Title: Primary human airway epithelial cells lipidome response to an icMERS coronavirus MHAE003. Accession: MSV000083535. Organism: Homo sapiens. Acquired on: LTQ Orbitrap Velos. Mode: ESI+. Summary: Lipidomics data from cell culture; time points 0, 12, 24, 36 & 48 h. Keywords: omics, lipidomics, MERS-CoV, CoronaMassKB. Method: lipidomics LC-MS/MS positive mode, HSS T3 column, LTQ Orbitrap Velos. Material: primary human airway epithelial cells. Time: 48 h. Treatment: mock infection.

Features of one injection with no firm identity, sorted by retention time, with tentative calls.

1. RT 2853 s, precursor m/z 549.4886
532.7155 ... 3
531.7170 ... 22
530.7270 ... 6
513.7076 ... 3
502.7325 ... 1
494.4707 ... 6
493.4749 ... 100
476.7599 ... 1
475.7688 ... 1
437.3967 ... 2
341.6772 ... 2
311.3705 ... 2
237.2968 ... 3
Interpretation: Tentative composition C35H65O4+. A better scan would help confirm this. Some main peaks are unassigned, so the spectrum may be mixed.

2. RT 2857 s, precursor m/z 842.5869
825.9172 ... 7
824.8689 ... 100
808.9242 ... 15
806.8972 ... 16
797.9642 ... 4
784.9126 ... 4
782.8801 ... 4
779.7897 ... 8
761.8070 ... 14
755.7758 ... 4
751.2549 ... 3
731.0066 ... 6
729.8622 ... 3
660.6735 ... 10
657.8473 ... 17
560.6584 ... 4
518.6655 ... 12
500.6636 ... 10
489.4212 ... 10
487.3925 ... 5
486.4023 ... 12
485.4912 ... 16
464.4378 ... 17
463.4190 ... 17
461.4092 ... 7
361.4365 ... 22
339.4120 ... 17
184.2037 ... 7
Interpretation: Tentative composition C46H85NO10P+. A better scan would help confirm this. Some main peaks are unassigned, so the spectrum may be mixed.

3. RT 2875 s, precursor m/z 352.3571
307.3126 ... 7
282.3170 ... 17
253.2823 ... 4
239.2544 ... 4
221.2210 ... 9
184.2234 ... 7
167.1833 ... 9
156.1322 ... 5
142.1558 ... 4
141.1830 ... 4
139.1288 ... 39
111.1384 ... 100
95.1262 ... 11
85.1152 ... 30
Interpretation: Tentative composition C23H46NO+. A better scan would help confirm this. Some main peaks are unassigned, so the spectrum may be mixed.
